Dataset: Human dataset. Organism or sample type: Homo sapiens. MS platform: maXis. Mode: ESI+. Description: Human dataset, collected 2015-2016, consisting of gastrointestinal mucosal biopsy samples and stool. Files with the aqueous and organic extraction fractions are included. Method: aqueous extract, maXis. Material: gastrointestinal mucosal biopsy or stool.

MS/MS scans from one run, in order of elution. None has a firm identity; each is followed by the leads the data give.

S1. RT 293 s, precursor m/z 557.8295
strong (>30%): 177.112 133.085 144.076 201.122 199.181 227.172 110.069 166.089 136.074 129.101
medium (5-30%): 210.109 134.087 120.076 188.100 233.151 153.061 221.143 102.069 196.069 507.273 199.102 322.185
Small ions: 144.076 C5H10N3O2+.

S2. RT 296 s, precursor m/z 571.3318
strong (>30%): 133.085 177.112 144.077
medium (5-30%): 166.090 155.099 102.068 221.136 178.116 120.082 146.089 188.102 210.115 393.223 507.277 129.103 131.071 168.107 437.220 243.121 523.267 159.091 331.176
Small ions: 159.091 C10H11N2+, 129.103 C6H13N2O+.

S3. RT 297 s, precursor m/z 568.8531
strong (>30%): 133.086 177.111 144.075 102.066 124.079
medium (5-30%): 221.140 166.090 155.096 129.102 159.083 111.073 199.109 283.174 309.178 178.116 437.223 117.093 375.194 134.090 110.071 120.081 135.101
Small ions: 144.075 C5H10N3O2+, 135.101 C6H15O3+, 120.081 C8H10N+.

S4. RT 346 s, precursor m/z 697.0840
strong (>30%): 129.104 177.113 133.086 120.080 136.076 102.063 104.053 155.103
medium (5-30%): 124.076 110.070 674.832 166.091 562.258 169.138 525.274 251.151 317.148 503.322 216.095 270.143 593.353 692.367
Small ions: 136.076 C8H10NO+, 120.080 C8H10N+. Commonly read as 136.076 (tyrosine immonium), 120.080 (phenylalanine immonium), though other structures fit.

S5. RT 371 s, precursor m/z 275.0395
strong (>30%): 158.976 [C7H5Cl2+] 160.973
medium (5-30%): 129.069 [C10H9+] 159.979 128.062
weak (<5%): 122.999 [C7H4Cl+] 161.975
Best ion formula, uncertain: C16H13Cl2+.

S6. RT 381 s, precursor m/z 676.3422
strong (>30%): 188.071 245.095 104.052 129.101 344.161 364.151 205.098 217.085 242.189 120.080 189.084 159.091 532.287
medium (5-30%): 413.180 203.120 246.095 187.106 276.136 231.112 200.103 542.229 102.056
Small ions: 120.080 C8H10N+. Commonly read as 120.080 (phenylalanine immonium), though other structures fit.

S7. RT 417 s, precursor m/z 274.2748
strong (>30%): 274.275 [precursor]
medium (5-30%): 256.263 [C16H34NO+ (loss of H2O)] 106.085 [C4H12NO2+] 102.091 [C5H12NO+] 257.265
weak (<5%): 230.249 212.240 166.076 211.979 231.253 163.077 116.064 239.135 128.070 113.018 194.863 153.968 200.785 66.065 117.991 149.040 170.954
C16H36NO2+; most likely C16H35NO2 as [M+H]+. No structure assigned.
Candidates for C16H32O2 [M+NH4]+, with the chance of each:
- Palmitic acid, CCCCCCCCCCCCCCCC(=O)O: 0.17
- none of these: 0.83

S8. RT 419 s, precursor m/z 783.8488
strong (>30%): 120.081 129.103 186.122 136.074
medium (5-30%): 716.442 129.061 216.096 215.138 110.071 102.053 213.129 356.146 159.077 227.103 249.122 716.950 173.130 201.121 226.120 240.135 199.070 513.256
Small ions: 129.103 C6H13N2O+, 120.081 C8H10N+. Commonly read as 120.081 (phenylalanine immonium), though other structures fit.

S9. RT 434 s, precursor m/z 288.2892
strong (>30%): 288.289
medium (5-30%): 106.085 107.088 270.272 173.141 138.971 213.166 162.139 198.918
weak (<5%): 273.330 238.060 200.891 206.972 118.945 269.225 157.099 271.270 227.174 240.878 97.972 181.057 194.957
The ion is C17H38NO2+.

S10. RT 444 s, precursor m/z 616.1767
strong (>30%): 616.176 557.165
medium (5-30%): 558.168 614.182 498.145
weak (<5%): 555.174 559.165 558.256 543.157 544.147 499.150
Formula candidates: C28H30N3O13+ 0.09.

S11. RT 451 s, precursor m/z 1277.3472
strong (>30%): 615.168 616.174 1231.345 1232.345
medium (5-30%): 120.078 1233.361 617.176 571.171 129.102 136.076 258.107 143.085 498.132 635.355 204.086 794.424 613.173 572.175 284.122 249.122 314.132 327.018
Neutral losses: CO2 to 1233.361, CH2O2 to 1231.345. Small ions: 143.085 C11H11+.

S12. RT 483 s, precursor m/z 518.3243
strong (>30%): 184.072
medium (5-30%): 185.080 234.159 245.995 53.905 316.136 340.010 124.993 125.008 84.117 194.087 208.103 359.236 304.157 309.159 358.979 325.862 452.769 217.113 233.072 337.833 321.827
The ion is C26H49NO7P+. A better scan would help confirm this.

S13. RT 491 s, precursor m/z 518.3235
strong (>30%): 184.072 [C5H15NO4P+] 104.107 [C5H14NO+]
medium (5-30%): 125.002 185.076 518.326 [precursor]
weak (<5%): 105.112 166.064 501.317 112.048 500.306 163.033 312.281
Tentatively the lipid LPC 18:3 (C26H48NO7P, [M+H]+).

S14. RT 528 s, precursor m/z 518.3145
strong (>30%): 459.241 [C19H39O12+ (loss of C3H9N)] 104.105
medium (5-30%): 313.269 460.244 146.979 518.318 [precursor] 184.071 314.274 478.324
weak (<5%): 461.245 479.327 415.217 105.109 176.990 162.946 240.096
Best ion formula, uncertain: C22H48NO12+. The call may need more than this one scan.

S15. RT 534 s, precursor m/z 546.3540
strong (>30%): 184.073 [C5H15NO4P+]
medium (5-30%): 104.107 [C5H14NO+] 546.350 [precursor] 258.111 528.353 185.076 146.980 125.001 [C2H6O4P+] 544.338
weak (<5%): 186.080 339.286 [C21H39O3+] 485.264 529.348 105.113 486.252 166.059 121.097
C28H53NO7P+; most likely C28H52NO7P as [M+H]+. No structure assigned. Likely class: Glycerophospholipids.

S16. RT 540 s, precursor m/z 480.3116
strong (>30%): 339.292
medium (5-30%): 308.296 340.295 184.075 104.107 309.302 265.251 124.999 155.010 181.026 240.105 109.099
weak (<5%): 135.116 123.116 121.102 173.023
The ion is C23H47NO7P+.

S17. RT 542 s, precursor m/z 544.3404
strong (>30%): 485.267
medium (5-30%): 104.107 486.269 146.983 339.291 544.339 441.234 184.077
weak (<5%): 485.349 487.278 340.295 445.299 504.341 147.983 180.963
The ion is C26H52NNaO7P+.

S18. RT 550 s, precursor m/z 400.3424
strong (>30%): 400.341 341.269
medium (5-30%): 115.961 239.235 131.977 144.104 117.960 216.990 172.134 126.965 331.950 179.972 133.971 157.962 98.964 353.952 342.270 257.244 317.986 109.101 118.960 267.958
Best ion formula, uncertain: C23H46NO4+.

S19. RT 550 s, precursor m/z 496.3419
strong (>30%): 184.074 313.273 [C19H37O3+] 104.107 [C5H14NO+]
medium (5-30%): 98.988 124.999 [C2H6O4P+] 314.277 173.024 265.079 130.093 155.009 [C3H8O5P+] 166.074 494.328 478.333 248.082 410.361 185.021 [C4H10O6P+] 189.175 328.843 112.006 186.123 333.041 451.222
Best ion formula, uncertain: C24H51NO7P+. Likely class: Glycerophospholipids.

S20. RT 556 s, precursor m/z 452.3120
strong (>30%): 280.300 [C19H38N+] 281.300
medium (5-30%): 155.008 169.026 [C4H10O5P+] 299.312 298.312 112.998 [CH6O4P+] 452.312 [precursor] 339.276 152.062 378.272 425.165 423.157 344.806 188.015 244.923 98.981 151.149 [C11H19+] 450.226 99.118 353.093 446.484
C22H47NO6P+; most likely C22H46NO6P as [M+H]+. No structure assigned. Likely class: Glycerophospholipids. A better scan would help confirm this.

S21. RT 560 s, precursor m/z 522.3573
strong (>30%): 184.072 [C5H15NO4P+] 339.287 [C21H39O3+]
medium (5-30%): 340.292 104.105 173.019 155.011 [C3H8O5P+] 522.363 124.997 185.085 504.342 [C26H51NO6P+ (loss of H2O)] 463.259 97.108 203.914 109.098 199.249 258.109 [C8H21NO6P+] 497.101 111.086 356.114 151.178 263.099 429.990
Best ion formula, uncertain: C26H53NO7P+. Likely class: Glycerophospholipids.

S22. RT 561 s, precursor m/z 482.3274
strong (>30%): 341.305 [C21H41O3+] 342.308 313.273 [C19H37O3+]
medium (5-30%): 109.105 310.308 [C20H40NO+] 341.365 104.077 124.996 267.274 314.281 285.270 308.293 [C20H38NO+] 98.019 292.968 367.891 59.960 97.103 185.161 49.951 153.125 166.060 327.178
Best ion formula, uncertain: C23H49NO7P+. This ion alone may not settle the call.
